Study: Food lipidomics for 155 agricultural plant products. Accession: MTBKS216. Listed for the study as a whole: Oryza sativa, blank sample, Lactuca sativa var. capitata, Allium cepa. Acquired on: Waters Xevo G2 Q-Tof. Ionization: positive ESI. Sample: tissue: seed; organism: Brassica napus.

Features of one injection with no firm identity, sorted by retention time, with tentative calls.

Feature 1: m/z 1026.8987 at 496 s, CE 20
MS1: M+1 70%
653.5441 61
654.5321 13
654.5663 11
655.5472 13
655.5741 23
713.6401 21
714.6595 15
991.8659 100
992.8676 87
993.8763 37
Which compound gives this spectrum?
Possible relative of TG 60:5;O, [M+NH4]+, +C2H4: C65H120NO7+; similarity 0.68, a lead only. Neutral losses: H2O + NH3 to 991.8659.

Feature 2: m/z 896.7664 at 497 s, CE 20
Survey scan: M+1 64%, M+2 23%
261.2248 12
597.4875 76 C39H65O4+
598.4873 33
599.5008 95 C39H67O4+
600.5065 41
601.5153 100
602.5165 28
879.7407 31 C57H99O6+ (loss of NH3)
880.7412 20 C56H98NO6+ (loss of CH4)
896.7647 55 C57H102NO6+ precursor
Which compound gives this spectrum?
Ion formula C57H102NO6+; adduct and structure open.

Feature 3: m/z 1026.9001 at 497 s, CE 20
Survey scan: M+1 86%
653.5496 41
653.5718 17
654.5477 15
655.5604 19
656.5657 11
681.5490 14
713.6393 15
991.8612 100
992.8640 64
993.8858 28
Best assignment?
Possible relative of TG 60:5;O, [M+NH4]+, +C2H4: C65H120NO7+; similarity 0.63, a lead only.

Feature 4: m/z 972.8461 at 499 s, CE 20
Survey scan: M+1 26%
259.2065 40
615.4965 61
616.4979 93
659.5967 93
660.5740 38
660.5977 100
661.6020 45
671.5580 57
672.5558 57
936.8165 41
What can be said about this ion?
Ion formula C61H112NO7+; adduct and structure open. What was isolated is the M+2 isotope of that ion.

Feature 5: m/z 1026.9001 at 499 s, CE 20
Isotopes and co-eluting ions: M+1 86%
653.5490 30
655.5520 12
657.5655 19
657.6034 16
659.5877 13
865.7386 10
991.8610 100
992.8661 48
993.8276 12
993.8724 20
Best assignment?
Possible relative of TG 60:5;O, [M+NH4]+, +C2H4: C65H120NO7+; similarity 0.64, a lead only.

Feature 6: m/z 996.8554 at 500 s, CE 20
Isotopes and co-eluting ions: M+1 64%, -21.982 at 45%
219.1765 41
641.4995 100 C40H67NO5+•
641.5225 46
642.5046 45
669.5501 42
671.5640 43 C43H75O5+
685.6107 40 C45H81O4+
686.6029 36
687.6281 44 C45H83O4+
963.8358 30
What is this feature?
Ion formula C63H114NO7+; adduct and structure open. Likely class: Glycerolipids. A better scan would help confirm this.

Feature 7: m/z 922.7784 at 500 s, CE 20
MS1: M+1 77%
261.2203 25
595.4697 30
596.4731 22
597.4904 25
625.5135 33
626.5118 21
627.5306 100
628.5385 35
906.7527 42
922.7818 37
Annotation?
Ion formula C59H104NO6+; adduct and structure open.

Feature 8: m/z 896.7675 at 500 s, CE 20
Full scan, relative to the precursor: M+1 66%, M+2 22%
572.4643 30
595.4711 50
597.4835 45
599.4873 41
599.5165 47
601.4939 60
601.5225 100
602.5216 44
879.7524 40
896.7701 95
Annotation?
Ion formula C57H102NO6+; adduct and structure open.

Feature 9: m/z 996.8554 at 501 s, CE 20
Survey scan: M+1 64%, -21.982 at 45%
219.1756 47 C15H23O+
641.5078 100
642.5121 45
671.5496 54 C42H73NO5+•
671.5751 50
685.5879 50
685.6163 95 C45H81O4+
686.6082 60 C44H80NO4+
961.8218 50 C63H109O6+ (loss of H2O + NH3)
996.8415 36
Which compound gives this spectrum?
Ion formula probably C63H114NO7+.

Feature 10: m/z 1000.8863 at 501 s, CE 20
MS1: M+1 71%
261.2216 49 C18H29O+
627.5339 46 C41H71O4+
629.5421 19
655.5605 57
656.5609 19 C42H74NO4+
657.5765 20
687.6290 41 C45H83O4+
965.8464 100
966.8492 71 C62H112NO6+ (loss of CH6O)
967.8525 33
Annotation?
Ion formula C63H118NO7+; adduct and structure open.

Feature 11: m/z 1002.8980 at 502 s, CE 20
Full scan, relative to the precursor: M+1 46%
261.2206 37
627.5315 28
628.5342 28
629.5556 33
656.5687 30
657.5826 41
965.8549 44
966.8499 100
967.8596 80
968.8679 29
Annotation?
Ion formula probably C63H118NO7+. What was isolated is the M+2 isotope of that ion.

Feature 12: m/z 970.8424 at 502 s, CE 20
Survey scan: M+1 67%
601.5269 32
615.4931 89
616.4955 34
629.5775 34 C41H75NO3+•
659.5826 100 C39H79O7+
659.6097 39
660.5986 49
671.5602 48 C43H75O5+
673.5786 44 C43H77O5+
935.8160 45
Which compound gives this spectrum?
Ion formula C61H112NO7+; adduct and structure open. Likely class: Glycerolipids. A better scan would help confirm this.

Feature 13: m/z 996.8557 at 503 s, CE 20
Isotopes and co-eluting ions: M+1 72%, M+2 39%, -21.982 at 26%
641.5156 100 C41H69O5+
642.5106 52 C40H68NO5+
643.5118 64
669.5435 40 C43H73O5+
671.5616 65 C43H75O5+
685.6168 96 C45H81O4+
686.6281 44 C41H84NO6+
961.8235 39 C63H109O6+ (loss of H2O + NH3)
962.8317 48 C63H110O6+•
980.8178 35
What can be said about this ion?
Ion formula probably C63H114NO7+.

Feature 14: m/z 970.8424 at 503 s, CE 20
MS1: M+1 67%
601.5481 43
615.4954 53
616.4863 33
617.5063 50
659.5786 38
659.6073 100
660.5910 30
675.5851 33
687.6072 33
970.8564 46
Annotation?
Ion formula C61H112NO7+; adduct and structure open. A better scan would help confirm this.

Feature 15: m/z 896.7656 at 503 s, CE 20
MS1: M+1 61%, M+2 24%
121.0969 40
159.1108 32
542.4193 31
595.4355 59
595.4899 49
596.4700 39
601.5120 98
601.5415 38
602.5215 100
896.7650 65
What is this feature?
Ion formula probably C57H102NO6+. A better scan would help confirm this.

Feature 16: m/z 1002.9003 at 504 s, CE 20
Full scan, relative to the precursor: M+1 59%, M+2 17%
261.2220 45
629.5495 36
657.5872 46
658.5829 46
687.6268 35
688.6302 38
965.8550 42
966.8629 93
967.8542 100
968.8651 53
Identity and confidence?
Ion formula probably C63H118NO7+. What was isolated is the M+2 isotope of that ion.

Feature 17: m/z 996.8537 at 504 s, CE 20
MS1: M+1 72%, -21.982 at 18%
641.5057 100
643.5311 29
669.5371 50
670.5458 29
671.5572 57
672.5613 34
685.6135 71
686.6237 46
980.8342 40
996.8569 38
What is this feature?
Ion formula C63H114NO7+; adduct and structure open. A better scan would help confirm this.

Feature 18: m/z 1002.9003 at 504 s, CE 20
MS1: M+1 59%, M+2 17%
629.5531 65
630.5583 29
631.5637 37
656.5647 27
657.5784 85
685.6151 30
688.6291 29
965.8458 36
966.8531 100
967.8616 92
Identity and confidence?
Ion formula probably C63H118NO7+. What was isolated is the M+2 isotope of that ion.

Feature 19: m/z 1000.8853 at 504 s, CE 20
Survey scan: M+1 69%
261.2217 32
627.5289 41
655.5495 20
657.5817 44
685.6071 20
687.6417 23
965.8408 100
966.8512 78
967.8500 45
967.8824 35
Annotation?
Ion formula C63H118NO7+; adduct and structure open.

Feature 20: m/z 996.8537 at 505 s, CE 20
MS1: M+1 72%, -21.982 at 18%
275.2020 37 C18H27O2+
277.2184 28
641.5085 80
642.5147 48
669.5518 40
671.5441 31
685.6115 100 C45H81O4+
687.6458 26
961.8138 27
980.8420 42 C63H112O7+•
Best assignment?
Ion formula C63H114NO7+; adduct and structure open. A better scan would help confirm this.

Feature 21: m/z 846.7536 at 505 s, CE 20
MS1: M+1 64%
261.2235 10
547.4847 12
549.4860 47 C35H65O4+
550.4818 9 C34H64NO4+
551.5079 25
573.4899 100 C37H65O4+
574.4894 55
575.4997 45
576.5022 24 C36H66NO4+
846.7509 26 C53H100NO6+ precursor
Which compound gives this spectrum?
Ion formula C53H100NO6+; adduct and structure open. A better scan would help confirm this.

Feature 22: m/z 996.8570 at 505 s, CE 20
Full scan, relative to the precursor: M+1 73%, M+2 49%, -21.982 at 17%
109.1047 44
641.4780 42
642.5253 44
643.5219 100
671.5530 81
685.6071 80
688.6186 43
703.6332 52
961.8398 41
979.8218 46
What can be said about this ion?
Ion formula C63H114NO7+; adduct and structure open. A better scan would help confirm this.

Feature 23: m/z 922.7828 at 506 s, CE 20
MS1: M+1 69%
135.1192 15
567.4411 35 C37H59O4+
568.4459 19 C37H60O4+•
595.4749 47 C39H63O4+
627.5339 100 C41H71O4+
628.5434 50 C41H72O4+•
629.5440 19
655.5598 55
905.7524 25
922.7863 74 C59H104NO6+ precursor
What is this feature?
Ion formula C59H104NO6+; adduct and structure open. A better scan would help confirm this.

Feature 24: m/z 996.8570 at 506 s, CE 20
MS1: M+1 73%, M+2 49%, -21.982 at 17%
275.1989 36 C18H27O2+
276.2137 36
315.2588 37
641.5146 100 C41H69O5+
669.5308 43 C42H71NO5+•
671.5562 55
685.6008 72
687.6319 38
979.8141 42
996.8587 36 C63H114NO7+ precursor
Best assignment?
Ion formula C63H114NO7+; adduct and structure open. Likely class: Glycerolipids. A better scan would help confirm this.

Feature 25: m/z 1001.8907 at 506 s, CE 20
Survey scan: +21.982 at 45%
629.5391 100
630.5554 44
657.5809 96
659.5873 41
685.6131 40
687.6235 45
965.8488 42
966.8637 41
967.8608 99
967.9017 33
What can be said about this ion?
Ion formula probably C63H118NO7+. What was isolated is the M+1 isotope of that ion.

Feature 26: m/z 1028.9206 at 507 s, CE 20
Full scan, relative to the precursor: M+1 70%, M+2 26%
655.5649 88 C43H75O4+
656.5667 41
656.5850 19 C39H78NO6+
657.5778 45 C43H77O4+
713.6448 24 C47H85O4+
715.6614 18 C47H87O4+
717.6508 17
992.8756 17 C65H116O6+•
993.8837 100 C65H117O6+ (loss of H2O + NH3)
994.8843 78 C64H116NO6+ (loss of CH6O)
What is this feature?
Ion formula probably C65H122NO7+.

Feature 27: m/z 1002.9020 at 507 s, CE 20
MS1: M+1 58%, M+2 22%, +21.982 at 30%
629.5479 100 C41H73O4+
630.5563 44 C41H74O4+•
657.5866 50
658.5853 27
659.5941 52 C43H79O4+
685.6108 33 C45H81O4+
687.6094 51 C41H83O7+
688.6354 23 C45H84O4+•
967.8672 88 C63H115O6+ (loss of H2O + NH3)
968.8765 49 C63H116O6+•
Identity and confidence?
Ion formula probably C63H120NO7+.

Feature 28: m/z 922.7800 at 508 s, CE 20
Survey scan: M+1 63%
261.2225 16 C18H29O+
567.4443 66 C37H59O4+
568.4485 37 C37H60O4+•
627.5323 91 C41H71O4+
628.5280 50 C40H70NO4+
655.5599 100
656.5646 43
905.7487 25
906.7669 16 C59H102O6+•
922.7828 70 C59H104NO6+ precursor
Which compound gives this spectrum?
Ion formula C59H104NO6+; adduct and structure open. A better scan would help confirm this.

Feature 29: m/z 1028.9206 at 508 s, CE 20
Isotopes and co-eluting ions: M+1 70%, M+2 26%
655.5626 100 C43H75O4+
656.5648 57 C42H74NO4+
657.5734 41
658.5844 15
713.6278 12 C43H85O7+
715.6561 29 C47H87O4+
992.8593 13
993.8788 100 C65H117O6+ (loss of H2O + NH3)
994.8797 69 C64H116NO6+ (loss of CH6O)
995.8774 20
Identity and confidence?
Ion formula probably C65H122NO7+.

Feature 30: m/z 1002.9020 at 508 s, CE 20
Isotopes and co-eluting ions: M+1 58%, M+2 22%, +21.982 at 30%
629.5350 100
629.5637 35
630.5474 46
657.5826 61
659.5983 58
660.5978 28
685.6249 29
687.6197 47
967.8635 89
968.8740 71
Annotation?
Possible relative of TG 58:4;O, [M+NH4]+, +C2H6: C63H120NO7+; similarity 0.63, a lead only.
